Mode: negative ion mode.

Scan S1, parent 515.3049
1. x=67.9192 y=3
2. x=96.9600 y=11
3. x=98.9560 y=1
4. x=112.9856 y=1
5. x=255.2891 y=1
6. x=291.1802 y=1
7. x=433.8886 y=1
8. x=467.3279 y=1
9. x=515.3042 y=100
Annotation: Ion C27H47O7S-, likely [M-H]- of C27H48O7S; structure open. tR 12.6 min. Collision energy 30.
Chance of each structure for C27H48O7S [M-H]-: CC(CO)CCCC(C)C1CCC2C3C(O)CC4C(O)C(OS(=O)(=O)O)CCC4(C)C3CCC12C: 15% | CC(CCCC(C)C1CCC2C3C(O)CC4C(O)C(O)CCC4(C)C3CCC12C)COS(=O)(=O)O: 11% | CC(C)C(CCC(C)C1CC(O)C2C3CC(O)C4CC(O)CCC4(C)C3CCC12C)OS(=O)(=O)O: 6% | CC(CCCC(C)C1CCC2C1(C)CCC1C3(C)CCC(O)CC3CC(O)C12O)COS(=O)(=O)O: 4% | something else: 64%
Peaks: m/z 515.3042 C27H47O7S- (precursor) | m/z 291.1802 C14H27O6- | m/z 96.9600 HO4S-

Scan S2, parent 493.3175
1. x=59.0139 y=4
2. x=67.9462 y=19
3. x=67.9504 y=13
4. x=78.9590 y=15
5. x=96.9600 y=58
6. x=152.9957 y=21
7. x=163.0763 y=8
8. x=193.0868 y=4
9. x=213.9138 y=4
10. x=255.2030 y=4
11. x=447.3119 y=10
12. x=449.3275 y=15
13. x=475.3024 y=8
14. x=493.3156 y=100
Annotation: Best ion formula, uncertain: C28H45O7-. Much of the strong signal is not assigned to this ion. tR 12.5 min. Collision energy 30.

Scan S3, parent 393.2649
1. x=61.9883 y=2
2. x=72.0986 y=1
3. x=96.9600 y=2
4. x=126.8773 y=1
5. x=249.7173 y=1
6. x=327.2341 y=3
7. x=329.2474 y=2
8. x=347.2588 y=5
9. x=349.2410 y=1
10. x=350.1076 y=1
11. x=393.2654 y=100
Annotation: Composition C23H37O5-; not identified further. tR 12.0 min. Collision energy 30.

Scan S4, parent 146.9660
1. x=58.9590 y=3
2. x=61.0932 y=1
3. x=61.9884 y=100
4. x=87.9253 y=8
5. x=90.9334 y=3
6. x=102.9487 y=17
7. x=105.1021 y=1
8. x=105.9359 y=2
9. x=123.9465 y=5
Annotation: Likely inorganic or metal-containing ion. This scan alone may not settle the call. tR 12.4 min. Collision energy 30.

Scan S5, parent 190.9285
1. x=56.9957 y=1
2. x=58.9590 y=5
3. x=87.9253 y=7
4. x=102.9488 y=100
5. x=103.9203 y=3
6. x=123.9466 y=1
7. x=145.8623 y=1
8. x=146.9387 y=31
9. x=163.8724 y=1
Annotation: Likely inorganic or metal-containing ion. tR 12.4 min. Collision energy 30.

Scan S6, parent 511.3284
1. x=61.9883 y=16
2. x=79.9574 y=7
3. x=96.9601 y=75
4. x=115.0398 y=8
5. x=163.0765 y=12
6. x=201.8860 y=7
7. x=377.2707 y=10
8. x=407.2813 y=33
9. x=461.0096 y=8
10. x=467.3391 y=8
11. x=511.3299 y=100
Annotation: Best ion formula, uncertain: C28H47O8-. This scan alone may not settle the call. tR 12.0 min. Collision energy 30.

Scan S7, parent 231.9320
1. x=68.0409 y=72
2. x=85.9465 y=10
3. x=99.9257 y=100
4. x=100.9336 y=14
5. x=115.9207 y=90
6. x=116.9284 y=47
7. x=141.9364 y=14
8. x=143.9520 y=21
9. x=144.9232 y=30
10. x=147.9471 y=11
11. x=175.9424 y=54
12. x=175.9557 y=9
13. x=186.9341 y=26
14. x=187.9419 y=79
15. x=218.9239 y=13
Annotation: Likely inorganic or metal-containing ion. tR 12.1 min. Collision energy 30.

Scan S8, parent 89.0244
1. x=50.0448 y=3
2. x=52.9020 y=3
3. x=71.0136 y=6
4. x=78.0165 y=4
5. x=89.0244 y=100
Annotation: Ion C3H5O3-, likely [M-H]- of C3H6O3; structure open. tR 12.2 min. Collision energy 30.

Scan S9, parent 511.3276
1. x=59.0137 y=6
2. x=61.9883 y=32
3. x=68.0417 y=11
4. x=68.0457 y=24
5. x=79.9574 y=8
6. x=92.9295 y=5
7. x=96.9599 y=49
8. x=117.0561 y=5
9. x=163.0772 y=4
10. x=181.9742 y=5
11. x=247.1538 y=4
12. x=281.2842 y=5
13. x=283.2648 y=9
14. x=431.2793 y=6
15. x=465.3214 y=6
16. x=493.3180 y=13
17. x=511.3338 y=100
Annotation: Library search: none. Formula: undetermined. Neutral losses: CH2O2 to 465.3214. tR 12.3 min. Collision energy 30.

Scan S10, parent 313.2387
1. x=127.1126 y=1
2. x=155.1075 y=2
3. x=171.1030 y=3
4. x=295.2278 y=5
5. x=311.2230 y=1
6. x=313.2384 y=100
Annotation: Tentatively 8-[3-(2-hydroxyoctyl)oxiran-2-yl]octanoic acid, CCCCCCC(O)CC1OC1CCCCCCCC(=O)O or a related isomer (C18H34O4, [M-H]-). tR 12.5 min. Collision energy 30.
Chance of each structure for C18H34O4 [M-H]-: 8-[3-(2-hydroxyoctyl)oxiran-2-yl]octanoic acid, CCCCCCC(O)CC1OC1CCCCCCCC(=O)O: 26% | 8-hydroxy-8-(3-octyloxiran-2-yl)octanoic acid, CCCCCCCCC1OC1C(O)CCCCCCC(=O)O: 3% | something else: 71%
Peaks: m/z 313.2384 C18H33O4- (precursor) | m/z 295.2278 C18H31O3- (loss of H2O) | m/z 171.1030 C9H15O3- | m/z 155.1075 C9H15O2- | m/z 127.1126 C8H15O-

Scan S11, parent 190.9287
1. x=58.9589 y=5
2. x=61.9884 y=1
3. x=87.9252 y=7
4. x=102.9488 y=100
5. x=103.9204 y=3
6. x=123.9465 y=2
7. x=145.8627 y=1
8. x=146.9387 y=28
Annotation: Likely inorganic or metal-containing ion. tR 12.1 min. Collision energy 30.

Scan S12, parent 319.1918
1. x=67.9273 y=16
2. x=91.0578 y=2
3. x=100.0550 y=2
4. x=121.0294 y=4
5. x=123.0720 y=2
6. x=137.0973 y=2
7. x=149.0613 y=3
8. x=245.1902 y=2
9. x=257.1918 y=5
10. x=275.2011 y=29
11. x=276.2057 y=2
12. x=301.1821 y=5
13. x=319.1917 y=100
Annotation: Ion C19H27O4-, likely [M-H]- of C19H28O4; structure open. tR 12.5 min. Collision energy 30.
Peaks: m/z 319.1917 C19H27O4- (precursor) | m/z 275.2011 C18H27O2- (loss of CO2) | m/z 257.1918 C18H25O- (loss of CH2O3) | m/z 245.1902 C17H25O- (loss of C2H2O3) | m/z 149.0613 C9H9O2- | m/z 137.0973 C9H13O- | m/z 121.0294 C7H5O2-

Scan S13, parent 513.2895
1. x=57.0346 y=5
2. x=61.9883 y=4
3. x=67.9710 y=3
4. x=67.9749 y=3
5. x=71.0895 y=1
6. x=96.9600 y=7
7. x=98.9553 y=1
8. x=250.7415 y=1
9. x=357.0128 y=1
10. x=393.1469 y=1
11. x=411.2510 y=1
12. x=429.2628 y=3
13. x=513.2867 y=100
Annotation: Composition C27H45O7S-; not identified further. This scan alone may not settle the call. tR 12.0 min. Collision energy 30.

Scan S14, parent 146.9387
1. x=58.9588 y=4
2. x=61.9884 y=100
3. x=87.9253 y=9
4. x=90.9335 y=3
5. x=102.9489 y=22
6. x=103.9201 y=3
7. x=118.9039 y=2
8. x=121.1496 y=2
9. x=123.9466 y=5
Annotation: Likely inorganic or metal-containing ion. The spectrum may be mixed. tR 12.2 min. Collision energy 30.

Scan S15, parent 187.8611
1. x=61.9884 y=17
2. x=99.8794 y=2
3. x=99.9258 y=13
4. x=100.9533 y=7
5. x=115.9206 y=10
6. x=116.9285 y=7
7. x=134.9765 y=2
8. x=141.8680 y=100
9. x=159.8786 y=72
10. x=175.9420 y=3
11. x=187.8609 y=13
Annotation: Likely inorganic or metal-containing ion. tR 12.3 min. Collision energy 30.

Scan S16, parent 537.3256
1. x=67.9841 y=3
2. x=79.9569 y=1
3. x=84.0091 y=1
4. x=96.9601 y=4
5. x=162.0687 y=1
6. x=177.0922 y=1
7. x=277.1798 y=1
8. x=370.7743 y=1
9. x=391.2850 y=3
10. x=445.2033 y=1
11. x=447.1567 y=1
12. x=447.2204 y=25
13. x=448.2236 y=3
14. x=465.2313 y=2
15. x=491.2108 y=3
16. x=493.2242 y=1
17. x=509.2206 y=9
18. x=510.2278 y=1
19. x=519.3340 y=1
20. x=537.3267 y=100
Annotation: Best ion formula, uncertain: C30H47O8-. The selected precursor is its M+2 isotope peak. The spectrum may be mixed. tR 12.3 min. Collision energy 30.

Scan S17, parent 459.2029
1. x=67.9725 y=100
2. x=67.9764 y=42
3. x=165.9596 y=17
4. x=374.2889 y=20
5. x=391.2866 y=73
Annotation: Best ion formula, uncertain: C25H31O8-. This scan alone may not settle the call. Much of the strong signal is not assigned to this ion. tR 12.5 min. Collision energy 30.

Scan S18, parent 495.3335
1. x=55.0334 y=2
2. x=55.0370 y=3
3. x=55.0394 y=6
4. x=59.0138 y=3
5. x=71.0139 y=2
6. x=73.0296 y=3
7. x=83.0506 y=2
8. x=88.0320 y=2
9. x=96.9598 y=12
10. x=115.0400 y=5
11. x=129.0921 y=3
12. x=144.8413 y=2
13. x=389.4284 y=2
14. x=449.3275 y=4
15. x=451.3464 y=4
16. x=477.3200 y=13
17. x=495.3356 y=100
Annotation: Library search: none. Formula: undetermined. Neutral losses: CH2O2 to 449.3275. tR 12.5 min. Collision energy 30.

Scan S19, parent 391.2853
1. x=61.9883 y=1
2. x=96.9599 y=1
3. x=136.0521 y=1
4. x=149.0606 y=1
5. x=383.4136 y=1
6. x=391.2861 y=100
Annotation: Composition C24H39O4-; not identified further. This scan alone may not settle the call. tR 12.4 min. Collision energy 30.

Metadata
Instrument: Thermo Scientific Q Exactive Plus
Accession: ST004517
